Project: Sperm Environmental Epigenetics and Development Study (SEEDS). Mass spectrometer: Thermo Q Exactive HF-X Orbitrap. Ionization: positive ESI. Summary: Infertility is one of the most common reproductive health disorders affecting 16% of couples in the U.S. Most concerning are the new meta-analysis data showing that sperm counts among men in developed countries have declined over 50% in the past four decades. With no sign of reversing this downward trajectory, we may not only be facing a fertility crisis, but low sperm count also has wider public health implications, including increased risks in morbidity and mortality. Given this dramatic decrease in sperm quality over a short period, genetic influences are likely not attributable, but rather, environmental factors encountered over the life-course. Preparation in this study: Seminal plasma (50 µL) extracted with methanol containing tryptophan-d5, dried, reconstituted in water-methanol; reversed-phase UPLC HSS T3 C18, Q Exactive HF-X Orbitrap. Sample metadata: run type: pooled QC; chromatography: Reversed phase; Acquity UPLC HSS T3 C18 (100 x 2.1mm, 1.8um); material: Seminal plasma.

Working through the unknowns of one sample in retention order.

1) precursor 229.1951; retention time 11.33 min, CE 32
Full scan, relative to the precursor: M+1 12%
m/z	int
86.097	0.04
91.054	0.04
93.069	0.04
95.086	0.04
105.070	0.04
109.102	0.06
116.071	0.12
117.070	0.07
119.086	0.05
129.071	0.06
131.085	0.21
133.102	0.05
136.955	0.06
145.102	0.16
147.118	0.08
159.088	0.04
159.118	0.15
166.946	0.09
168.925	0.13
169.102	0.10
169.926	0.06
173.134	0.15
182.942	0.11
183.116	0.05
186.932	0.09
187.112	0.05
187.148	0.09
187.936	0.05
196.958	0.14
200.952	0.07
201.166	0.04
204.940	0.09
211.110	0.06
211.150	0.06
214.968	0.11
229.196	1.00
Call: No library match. No formula scored well. Losses from the precursor: C3H6 to 187.148, C4H8 to 173.134. Low-mass fragments fit 159.118 C12H15+, 145.102 C11H13+, 131.085 C10H11+, 119.086 C9H11+, 117.070 C9H9+, 105.070 C8H9+, 93.069 C7H9+, 91.054 C7H7+.

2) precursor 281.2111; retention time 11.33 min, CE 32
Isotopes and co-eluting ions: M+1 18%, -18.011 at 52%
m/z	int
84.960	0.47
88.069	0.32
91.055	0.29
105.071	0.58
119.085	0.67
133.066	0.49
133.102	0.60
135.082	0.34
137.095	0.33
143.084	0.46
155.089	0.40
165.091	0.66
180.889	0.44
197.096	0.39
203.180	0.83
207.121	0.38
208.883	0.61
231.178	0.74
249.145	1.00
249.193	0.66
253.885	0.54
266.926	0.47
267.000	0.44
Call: Tentative composition C17H29O3+.

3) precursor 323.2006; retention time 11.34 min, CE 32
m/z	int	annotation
79.054	0.06	C6H7+
81.070	0.07	C6H9+
91.054	0.06	C7H7+
93.070	0.07	C7H9+
95.086	0.05	C7H11+
105.070	0.07	C8H9+
107.086	0.06	C8H11+
117.070	0.08	C9H9+
119.086	0.05	C9H11+
129.070	0.05	C10H9+
131.085	0.09	C10H11+
133.065	0.06	C9H9O+
135.080	0.08	C9H11O+
143.086	0.06	C11H11+
145.066	0.05	C10H9O+
145.102	0.06	C11H13+
149.023	0.04
157.102	0.05	C12H13+
169.102	0.05	C13H13+
171.081	0.05	C12H11O+
171.118	0.05	C13H15+
181.102	0.06	C14H13+
183.117	0.04	C14H15+
190.874	0.04
195.116	0.06	C15H15+
199.111	0.04	C14H15O+
208.884	0.10
211.112	0.05	C15H15O+
213.127	0.13	C15H17O+
218.867	0.07
220.886	0.04
225.127	0.04	C16H17O+ (C6H10O lost)
239.144	0.05	C17H19O+ (C5H8O lost)
305.193	0.18
308.936	0.08
323.201	1.00	precursor
Call: Ion formula C22H27O2+; adduct and structure open. Estimated probability 0.99. The spectrum may be mixed.

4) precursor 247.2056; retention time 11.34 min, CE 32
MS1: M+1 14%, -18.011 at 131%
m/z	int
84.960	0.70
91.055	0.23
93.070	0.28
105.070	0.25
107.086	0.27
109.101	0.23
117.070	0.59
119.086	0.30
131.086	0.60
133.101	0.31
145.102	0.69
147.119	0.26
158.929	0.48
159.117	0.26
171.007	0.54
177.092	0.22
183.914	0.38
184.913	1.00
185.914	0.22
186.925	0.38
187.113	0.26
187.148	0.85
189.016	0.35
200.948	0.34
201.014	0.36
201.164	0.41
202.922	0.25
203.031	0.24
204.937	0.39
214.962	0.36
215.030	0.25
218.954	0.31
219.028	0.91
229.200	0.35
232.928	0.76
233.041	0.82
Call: Ion formula C17H27O+; adduct and structure open. This scan alone may not settle the call. Some main peaks are unassigned, so the spectrum may be mixed.

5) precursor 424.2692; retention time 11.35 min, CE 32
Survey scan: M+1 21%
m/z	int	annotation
51.941	0.05
67.054	0.16	C5H7+
69.071	0.04	C5H9+
70.029	0.08	C3H4NO+
79.054	0.04	C6H7+
81.070	0.22	C6H9+
93.070	0.06	C7H9+
95.086	0.17	C7H11+
107.085	0.05	C8H11+
109.101	0.08	C8H13+
112.039	0.14	C5H6NO2+
116.034	1.00	C4H6NO3+
132.066	0.14	C5H10NO3+
135.118	0.06
137.133	0.08	C10H17+
158.045	0.25	C6H8NO4+
177.129	0.09
209.155	0.05
247.205	0.06
265.213	0.31
344.122	0.05
360.252	0.15
378.262	0.13
406.260	0.13	C23H36NO5+ (H2O lost)
424.271	0.80	precursor
Call: Likely formula C23H37NO6 ([M+H]+, ion C23H38NO6+). Estimated probability 0.74.

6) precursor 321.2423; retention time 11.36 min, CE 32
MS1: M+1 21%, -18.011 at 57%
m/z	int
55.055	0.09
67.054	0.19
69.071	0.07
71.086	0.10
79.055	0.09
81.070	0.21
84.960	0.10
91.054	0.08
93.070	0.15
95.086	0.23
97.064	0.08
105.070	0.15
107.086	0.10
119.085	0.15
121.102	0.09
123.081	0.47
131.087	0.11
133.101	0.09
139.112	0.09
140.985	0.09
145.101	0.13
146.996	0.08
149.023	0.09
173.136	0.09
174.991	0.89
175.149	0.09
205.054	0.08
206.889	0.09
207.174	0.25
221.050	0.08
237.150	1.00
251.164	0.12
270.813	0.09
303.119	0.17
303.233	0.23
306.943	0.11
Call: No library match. No formula scored well. Low-mass fragments fit 145.101 C11H13+, 139.112 C9H15O+, 133.101 C10H13+, 123.081 C8H11O+, 119.085 C9H11+, 107.086 C8H11+, 105.070 C8H9+, 95.086 C7H11+, 93.070 C7H9+, 91.054 C7H7+, 81.070 C6H9+, 79.055 C6H7+, 71.086 C5H11+, 67.054 C5H7+, 55.055 C4H7+.

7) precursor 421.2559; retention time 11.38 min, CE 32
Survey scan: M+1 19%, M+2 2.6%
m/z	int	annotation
389.163	0.01
403.247	0.03	C22H36NaO5+ (H2O lost)
421.256	1.00	precursor
Call: Likely formula C22H38O6 ([M+Na]+, ion C22H38NaO6+). Estimated probability 0.88.

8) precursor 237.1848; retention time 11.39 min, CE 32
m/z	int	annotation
67.054	0.11	C5H7+
73.047	0.22
79.054	0.25	C6H7+
81.070	0.20	C6H9+
91.055	0.17
93.070	0.89	C7H9+
95.086	0.21	C7H11+
105.070	0.09	C8H9+
107.053	0.11
107.086	0.41	C8H11+
109.102	0.12	C8H13+
119.086	0.07	C9H11+
121.065	0.52	C8H9O+
121.101	0.27	C9H13+
123.117	0.09	C9H15+
131.085	0.14
135.081	0.50	C9H11O+
135.116	0.15	C10H15+
139.076	0.21	C8H11O2+ (C7H14 lost)
145.101	0.09
149.097	0.16	C10H13O+ (C5H12O lost)
153.092	0.26	C9H13O2+ (C6H12 lost)
159.118	0.10	C12H15+ (C3H10O2 lost)
167.084	0.35
175.150	0.11
177.164	0.67	C13H21+ (C2H4O2 lost)
181.100	0.42
191.179	0.10	C14H23+ (CH2O2 lost)
195.117	0.23
201.164	0.28	C15H21+ (2 H2O lost)
207.071	0.20
209.132	0.11
219.174	0.33	C15H23O+ (H2O lost)
223.063	1.00
223.100	0.09
225.079	0.07
Call: Ion formula C15H25O2+; adduct and structure open. Estimated probability 1.00. The spectrum may be mixed.
